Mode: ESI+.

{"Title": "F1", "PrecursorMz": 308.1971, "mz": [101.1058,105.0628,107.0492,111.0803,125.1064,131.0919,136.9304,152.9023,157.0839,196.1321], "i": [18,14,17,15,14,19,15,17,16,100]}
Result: Best ion formula, uncertain: C16H26N3O3+. This scan alone may not settle the call. Retention 13.1 min.

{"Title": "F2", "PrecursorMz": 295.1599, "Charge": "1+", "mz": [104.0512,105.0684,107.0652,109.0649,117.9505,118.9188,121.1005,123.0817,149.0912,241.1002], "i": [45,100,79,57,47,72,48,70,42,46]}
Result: No confident formula. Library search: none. Retention 13.2 min.

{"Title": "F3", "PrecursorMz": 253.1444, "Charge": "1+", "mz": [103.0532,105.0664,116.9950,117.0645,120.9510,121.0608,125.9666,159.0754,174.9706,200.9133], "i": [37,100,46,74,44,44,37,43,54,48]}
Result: No confident formula. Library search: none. Retention 13.2 min.

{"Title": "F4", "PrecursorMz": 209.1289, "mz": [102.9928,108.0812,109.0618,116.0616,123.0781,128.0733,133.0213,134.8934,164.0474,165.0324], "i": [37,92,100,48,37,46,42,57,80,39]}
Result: Best ion formula, uncertain: C11H17N2O2+. This scan alone may not settle the call. Much of the strong signal is not assigned to this ion. Retention 13.2 min.

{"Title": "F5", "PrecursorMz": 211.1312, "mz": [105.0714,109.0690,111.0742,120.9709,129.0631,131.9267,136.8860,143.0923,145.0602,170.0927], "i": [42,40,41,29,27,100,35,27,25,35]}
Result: Low-mass fragments fit 143.0923 C5H11N4O+. No confident formula. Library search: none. Retention 13.3 min.

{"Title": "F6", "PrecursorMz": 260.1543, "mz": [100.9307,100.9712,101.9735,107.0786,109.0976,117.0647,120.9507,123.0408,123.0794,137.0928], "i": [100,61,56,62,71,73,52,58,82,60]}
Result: No confident formula. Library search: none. Retention 13.3 min.

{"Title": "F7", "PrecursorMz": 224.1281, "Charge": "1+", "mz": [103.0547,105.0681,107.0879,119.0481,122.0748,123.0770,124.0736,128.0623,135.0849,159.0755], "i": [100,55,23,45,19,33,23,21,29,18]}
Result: Composition C12H18NO3+; not identified further. Much of the strong signal is not assigned to this ion. Retention 13.4 min.

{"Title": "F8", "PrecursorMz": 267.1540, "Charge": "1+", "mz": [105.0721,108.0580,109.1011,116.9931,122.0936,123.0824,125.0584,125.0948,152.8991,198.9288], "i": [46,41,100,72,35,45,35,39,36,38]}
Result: Low-mass fragments fit 109.1011 C8H13+. No confident formula. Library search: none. Retention 13.4 min.

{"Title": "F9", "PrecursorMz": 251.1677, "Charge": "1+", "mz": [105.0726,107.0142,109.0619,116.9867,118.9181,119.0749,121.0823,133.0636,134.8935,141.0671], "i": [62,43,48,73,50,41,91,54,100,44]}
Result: No confident formula. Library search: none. Retention 13.4 min.

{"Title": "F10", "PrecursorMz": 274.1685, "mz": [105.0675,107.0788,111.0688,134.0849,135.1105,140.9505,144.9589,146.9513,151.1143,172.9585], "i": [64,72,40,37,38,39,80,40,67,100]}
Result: No confident formula. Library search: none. Retention 13.4 min.

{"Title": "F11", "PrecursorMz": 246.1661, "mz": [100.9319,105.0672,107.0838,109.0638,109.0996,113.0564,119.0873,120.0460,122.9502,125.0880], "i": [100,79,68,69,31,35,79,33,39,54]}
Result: No confident formula. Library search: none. Retention 13.6 min.

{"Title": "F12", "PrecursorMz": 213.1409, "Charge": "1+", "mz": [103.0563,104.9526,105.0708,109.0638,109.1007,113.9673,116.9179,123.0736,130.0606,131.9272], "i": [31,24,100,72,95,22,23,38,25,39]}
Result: Low-mass fragments fit 109.1007 C8H13+, 105.0708 C8H9+. No confident formula. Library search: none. Retention 13.6 min.

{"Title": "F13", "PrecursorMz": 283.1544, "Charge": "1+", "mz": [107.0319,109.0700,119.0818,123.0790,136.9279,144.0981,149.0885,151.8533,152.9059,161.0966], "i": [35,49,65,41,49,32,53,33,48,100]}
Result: Best ion formula, uncertain: C15H23O5+. Much of the strong signal is not assigned to this ion. Retention 13.6 min.

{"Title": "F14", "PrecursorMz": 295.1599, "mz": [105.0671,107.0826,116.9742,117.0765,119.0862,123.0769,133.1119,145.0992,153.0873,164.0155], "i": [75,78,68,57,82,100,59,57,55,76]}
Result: No confident formula. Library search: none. Retention 13.6 min.

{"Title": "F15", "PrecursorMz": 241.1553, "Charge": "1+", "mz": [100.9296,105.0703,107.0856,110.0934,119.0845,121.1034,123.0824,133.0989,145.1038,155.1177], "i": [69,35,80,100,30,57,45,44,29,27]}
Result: Best ion formula, uncertain: C12H21N2O3+. This scan alone may not settle the call. Much of the strong signal is not assigned to this ion. Retention 13.7 min.

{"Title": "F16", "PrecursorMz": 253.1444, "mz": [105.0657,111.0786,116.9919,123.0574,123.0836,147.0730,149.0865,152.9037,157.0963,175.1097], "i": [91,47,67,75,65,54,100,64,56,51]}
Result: Low-mass fragments fit 105.0657 C3H9N2O2+. No confident formula. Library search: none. Retention 13.7 min.

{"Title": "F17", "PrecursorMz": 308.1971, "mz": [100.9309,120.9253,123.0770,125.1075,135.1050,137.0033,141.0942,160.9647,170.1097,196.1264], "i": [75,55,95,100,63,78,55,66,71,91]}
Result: Low-mass fragments fit 125.1075 C7H13N2+. No confident formula. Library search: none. Retention 13.7 min.

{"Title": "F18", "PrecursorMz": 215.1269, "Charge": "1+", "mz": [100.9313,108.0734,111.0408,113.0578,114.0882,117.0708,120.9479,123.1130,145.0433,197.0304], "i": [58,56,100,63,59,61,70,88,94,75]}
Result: No confident formula. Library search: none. Retention 13.7 min.

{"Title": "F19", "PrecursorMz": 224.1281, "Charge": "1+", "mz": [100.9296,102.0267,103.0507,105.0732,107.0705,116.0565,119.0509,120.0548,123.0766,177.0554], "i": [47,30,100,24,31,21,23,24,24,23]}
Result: Best ion formula, uncertain: C12H18NO3+. Much of the strong signal is not assigned to this ion. Retention 13.8 min.

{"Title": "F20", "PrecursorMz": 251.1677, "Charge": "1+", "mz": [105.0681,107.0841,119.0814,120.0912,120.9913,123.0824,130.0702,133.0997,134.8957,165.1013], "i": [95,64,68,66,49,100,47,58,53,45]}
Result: No confident formula. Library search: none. Retention 13.8 min.

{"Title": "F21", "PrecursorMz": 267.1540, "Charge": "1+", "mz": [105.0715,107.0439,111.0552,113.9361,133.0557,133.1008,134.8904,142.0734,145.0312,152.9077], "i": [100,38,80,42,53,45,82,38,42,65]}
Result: Low-mass fragments fit 133.1008 C10H13+, 111.0552 C5H7N2O+. No confident formula. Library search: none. Retention 13.9 min.

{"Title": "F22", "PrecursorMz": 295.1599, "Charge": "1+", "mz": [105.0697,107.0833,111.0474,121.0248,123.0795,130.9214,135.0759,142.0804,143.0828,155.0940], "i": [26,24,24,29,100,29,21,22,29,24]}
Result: No confident formula. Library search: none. Retention 14.0 min.

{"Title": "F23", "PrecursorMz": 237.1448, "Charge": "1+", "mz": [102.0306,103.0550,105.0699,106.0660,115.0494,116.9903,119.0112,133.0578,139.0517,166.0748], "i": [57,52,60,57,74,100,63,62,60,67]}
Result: Low-mass fragments fit 106.0660 C7H8N+, 103.0550 C8H7+. No confident formula. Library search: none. Retention 14.0 min.

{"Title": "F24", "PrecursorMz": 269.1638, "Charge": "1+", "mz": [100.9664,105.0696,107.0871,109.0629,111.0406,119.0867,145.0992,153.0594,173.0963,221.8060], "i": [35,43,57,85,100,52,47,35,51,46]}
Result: Low-mass fragments fit 105.0696 C8H9+. No confident formula. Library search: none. Retention 14.1 min.

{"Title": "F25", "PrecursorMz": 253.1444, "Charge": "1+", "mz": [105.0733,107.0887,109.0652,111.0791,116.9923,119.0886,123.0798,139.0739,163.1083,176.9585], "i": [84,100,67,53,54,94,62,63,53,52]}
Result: Low-mass fragments fit 109.0652 C7H9O+. No confident formula. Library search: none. Retention 14.1 min.

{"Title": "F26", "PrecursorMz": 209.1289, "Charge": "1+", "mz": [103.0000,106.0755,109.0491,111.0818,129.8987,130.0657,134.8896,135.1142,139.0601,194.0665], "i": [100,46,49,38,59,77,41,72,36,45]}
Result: Best ion formula, uncertain: C11H17N2O2+. This scan alone may not settle the call. Much of the strong signal is not assigned to this ion. Retention 14.1 min.

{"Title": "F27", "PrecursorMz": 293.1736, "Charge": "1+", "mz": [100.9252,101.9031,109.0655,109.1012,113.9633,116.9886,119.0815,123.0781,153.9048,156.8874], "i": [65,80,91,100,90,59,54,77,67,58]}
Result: Best ion formula, uncertain: C17H25O4+. This spectrum alone may not be enough to confirm it. Much of the strong signal is not assigned to this ion. Retention 14.1 min.

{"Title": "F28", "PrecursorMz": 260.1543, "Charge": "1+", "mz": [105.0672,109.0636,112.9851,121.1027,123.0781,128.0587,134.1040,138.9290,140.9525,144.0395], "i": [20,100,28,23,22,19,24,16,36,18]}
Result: No confident formula. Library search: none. Retention 14.1 min.

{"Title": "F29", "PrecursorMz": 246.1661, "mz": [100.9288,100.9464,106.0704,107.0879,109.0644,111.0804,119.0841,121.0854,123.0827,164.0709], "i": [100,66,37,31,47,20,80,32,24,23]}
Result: Low-mass fragments fit 121.0854 C5H13O3+. No confident formula. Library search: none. Retention 14.2 min.

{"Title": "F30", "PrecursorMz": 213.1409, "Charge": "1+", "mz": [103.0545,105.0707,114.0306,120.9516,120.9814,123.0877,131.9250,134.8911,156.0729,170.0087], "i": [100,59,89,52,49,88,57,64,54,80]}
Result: Low-mass fragments fit 105.0707 C8H9+. No confident formula. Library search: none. Retention 14.2 min.

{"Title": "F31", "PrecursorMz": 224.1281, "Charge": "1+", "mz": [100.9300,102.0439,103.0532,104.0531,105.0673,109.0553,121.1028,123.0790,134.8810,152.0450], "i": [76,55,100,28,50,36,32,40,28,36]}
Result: Best ion formula, uncertain: C12H18NO3+. Much of the strong signal is not assigned to this ion. Retention 14.3 min.

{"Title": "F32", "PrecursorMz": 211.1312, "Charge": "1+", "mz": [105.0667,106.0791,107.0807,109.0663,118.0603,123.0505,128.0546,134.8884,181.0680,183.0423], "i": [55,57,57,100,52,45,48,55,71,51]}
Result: No confident formula. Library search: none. Retention 14.3 min.

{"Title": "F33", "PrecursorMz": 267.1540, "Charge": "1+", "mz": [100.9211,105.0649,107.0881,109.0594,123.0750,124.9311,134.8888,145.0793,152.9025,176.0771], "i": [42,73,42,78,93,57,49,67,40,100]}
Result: No confident formula. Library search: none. Retention 14.3 min.

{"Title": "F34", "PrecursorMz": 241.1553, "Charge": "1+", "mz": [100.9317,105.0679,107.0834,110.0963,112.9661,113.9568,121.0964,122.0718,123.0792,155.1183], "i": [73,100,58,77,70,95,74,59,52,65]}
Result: Best ion formula, uncertain: C12H21N2O3+. This scan alone may not settle the call. Much of the strong signal is not assigned to this ion. Retention 14.3 min.

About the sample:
Listed for the study as a whole: rat, mouse
Acquired on: 6530 QTOF/MS
Preparation in this study: Plasma samples from orally dosed animals analysed by LC-MS/MS on an Agilent 6530 QTOF.
Material: plasma
Dataset: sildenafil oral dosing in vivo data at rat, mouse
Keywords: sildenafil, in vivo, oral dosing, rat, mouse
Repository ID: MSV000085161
